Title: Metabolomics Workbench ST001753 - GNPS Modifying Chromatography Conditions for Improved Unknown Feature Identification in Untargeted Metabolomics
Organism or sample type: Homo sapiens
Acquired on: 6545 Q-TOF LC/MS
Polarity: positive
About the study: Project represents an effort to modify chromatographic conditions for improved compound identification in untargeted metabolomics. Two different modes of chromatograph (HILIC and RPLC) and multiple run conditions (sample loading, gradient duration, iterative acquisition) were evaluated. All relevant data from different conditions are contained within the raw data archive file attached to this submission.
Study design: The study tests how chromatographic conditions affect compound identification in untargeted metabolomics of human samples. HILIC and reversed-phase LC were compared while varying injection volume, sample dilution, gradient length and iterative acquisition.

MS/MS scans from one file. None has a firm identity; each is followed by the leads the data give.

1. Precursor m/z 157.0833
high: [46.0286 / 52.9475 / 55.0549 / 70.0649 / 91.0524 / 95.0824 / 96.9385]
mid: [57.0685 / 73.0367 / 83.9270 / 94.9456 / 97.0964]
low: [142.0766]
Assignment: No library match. Formula: undetermined.

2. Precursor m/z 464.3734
high: [46.0656]
mid: [74.0967 / 95.0867 / 149.0228 [C8H5O3+] / 242.2080 / 293.1662 / 344.0181 / 373.8755 / 397.0226 / 399.8568 / 400.8584]
low: [135.0003 / 207.0336 / 343.0136 / 366.4087 / 397.0880 / 413.8495]
Assignment: Tentative composition C28H50NO4+.

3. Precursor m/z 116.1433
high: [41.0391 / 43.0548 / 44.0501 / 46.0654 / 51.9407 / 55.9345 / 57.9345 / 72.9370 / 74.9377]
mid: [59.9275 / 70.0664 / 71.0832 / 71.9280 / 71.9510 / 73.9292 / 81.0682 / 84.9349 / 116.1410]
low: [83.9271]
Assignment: Likely formula C7H17N ([M+H]+, ion C7H18N+). Some main peaks are unassigned, so the spectrum may be mixed.

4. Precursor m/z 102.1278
high: [46.0655 [C2H8N+ (loss of C4H8)] / 58.0653 [C3H8N+ (loss of C3H8)] / 74.0968 [C4H12N+ (loss of C2H4)] / 102.1274 [C6H16N+ (precursor)]]
mid: [44.0500 [C2H6N+ (loss of C4H10)] / 57.0697 [C4H9+ (loss of C2H7N)] / 72.0804 [C4H10N+ (loss of C2H6)]]
low: [41.0386 / 46.0288 / 56.0497 / 73.9377]
Assignment: [M+H]+ of C6H15N, probably Triethylamine, CCN(CC)CC. Likely class: Organonitrogen compounds.
Candidates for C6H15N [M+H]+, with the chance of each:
Triethylamine, CCN(CC)CC (0.80)
not listed (0.20)

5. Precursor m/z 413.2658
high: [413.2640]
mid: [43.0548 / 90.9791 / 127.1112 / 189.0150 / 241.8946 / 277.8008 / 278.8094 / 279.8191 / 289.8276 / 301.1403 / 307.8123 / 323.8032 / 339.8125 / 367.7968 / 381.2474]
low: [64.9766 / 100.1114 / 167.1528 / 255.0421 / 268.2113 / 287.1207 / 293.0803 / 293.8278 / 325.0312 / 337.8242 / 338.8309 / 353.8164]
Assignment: Likely formula C24H38O4 ([M+Na]+, ion C24H38NaO4+).

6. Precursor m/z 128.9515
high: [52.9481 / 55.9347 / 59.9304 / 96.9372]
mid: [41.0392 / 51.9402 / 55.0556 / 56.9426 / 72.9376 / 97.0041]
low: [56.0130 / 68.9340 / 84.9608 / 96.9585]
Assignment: Likely inorganic or metal-containing ion.

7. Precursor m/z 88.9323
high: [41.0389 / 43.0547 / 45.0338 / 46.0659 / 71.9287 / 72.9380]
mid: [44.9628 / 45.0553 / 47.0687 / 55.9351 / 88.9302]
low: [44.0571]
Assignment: Likely iron adduct ion: FeHO2+.

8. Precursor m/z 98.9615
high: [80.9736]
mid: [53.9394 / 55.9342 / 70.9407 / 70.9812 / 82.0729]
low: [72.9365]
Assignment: Likely inorganic or metal-containing ion.

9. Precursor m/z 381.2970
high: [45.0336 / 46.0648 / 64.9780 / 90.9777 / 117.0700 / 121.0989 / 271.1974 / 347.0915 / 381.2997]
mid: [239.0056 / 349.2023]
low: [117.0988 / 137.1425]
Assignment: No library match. Formula: undetermined. Low-mass fragments fit 117.0700 C9H9+, 46.0648 C2H8N+, 45.0336 C2H5O+.

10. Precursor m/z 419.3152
high: [57.0701 [C4H9+] / 71.0858 [C5H11+] / 85.1014 [C6H13+] / 149.0224 [C8H5O3+]]
mid: [64.9781 / 150.0264 / 237.0741 / 293.9622 / 296.8206 / 324.8109 / 337.7512 / 355.0598 / 388.2711]
low: [72.0863 / 121.0506 / 164.0599 / 177.0846 / 195.8907 / 216.0610 / 239.0787 / 369.7907 / 377.1149 / 419.3099 [C26H43O4+ (precursor)]]
Assignment: Tentative composition C26H43O4+. This spectrum alone may not be enough to confirm it.

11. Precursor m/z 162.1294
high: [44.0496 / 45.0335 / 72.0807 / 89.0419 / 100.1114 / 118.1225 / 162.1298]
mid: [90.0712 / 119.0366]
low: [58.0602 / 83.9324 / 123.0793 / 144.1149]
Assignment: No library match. Formula: undetermined. Low-mass fragments fit 100.1114 C6H14N+, 72.0807 C4H10N+, 44.0496 C2H6N+.

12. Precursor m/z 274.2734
high: [88.0753 [C4H10NO+] / 274.2723 [C16H36NO2+ (precursor)]]
mid: [43.0551 [C3H7+] / 57.0698 [C4H9+] / 73.0641 [C4H9O+] / 85.0660 / 106.0859 [C4H12NO2+] / 165.8714 / 166.8730]
low: [52.9414 / 70.0629 / 71.0841 / 85.0972 / 89.0768 / 101.1137 / 102.0928 / 143.0826 / 147.0745 / 166.8955 / 168.8652 / 169.8627 / 181.1279 / 211.0048 / 232.8763]
Assignment: Composition C16H36NO2+; not identified further.
Candidates, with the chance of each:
Palmitic acid, CCCCCCCCCCCCCCCC(=O)O as [M+NH4]+ (0.30)
Lauryldiethanolamine, CCCCCCCCCCCCN(CCO)CCO as [M+H]+ (0.30)
Methyl pentadecanoate, CCCCCCCCCCCCCCC(=O)OC as [M+NH4]+ (0.04)
not listed (0.36)

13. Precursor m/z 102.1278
high: [46.0657 [C2H8N+ (loss of C4H8)] / 58.0650 [C3H8N+ (loss of C3H8)] / 74.0965 [C4H12N+ (loss of C2H4)] / 102.1278 [C6H16N+ (precursor)]]
mid: [44.0501 [C2H6N+ (loss of C4H10)] / 57.0694 [C4H9+ (loss of C2H7N)] / 72.0805 [C4H10N+ (loss of C2H6)]]
low: [41.0385 [C3H5+ (loss of C3H11N)]]
Assignment: [M+H]+ of C6H15N, probably Triethylamine, CCN(CC)CC.
Candidates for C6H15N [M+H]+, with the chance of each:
Triethylamine, CCN(CC)CC (0.80)
not listed (0.20)

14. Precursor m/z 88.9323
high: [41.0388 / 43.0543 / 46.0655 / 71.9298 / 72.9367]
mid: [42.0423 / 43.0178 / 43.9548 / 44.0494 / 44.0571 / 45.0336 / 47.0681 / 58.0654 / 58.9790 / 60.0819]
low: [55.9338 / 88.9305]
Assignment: Likely iron adduct ion: FeHO2+.

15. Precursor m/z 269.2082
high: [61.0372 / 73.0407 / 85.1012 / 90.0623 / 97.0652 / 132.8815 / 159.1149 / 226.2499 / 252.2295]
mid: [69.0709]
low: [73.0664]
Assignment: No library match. Formula: undetermined. Low-mass fragments fit 85.1012 C6H13+.

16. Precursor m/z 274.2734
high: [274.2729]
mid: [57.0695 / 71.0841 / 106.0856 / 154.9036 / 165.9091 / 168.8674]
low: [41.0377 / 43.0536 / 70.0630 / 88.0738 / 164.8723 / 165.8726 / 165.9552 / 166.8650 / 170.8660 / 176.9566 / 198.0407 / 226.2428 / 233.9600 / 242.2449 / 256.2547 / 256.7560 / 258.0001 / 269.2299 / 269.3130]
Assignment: Tentative composition C16H36NO2+.

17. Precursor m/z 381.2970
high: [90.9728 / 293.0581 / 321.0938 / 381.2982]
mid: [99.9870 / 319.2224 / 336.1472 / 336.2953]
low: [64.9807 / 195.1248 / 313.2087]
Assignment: Tentative composition C21H42NaO4+.

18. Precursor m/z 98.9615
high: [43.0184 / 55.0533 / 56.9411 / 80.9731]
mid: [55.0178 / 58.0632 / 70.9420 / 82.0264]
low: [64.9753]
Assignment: Likely inorganic or metal-containing ion.

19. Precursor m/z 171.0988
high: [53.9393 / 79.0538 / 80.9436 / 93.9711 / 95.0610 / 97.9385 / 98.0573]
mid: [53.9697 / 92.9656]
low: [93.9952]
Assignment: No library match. Formula: undetermined.
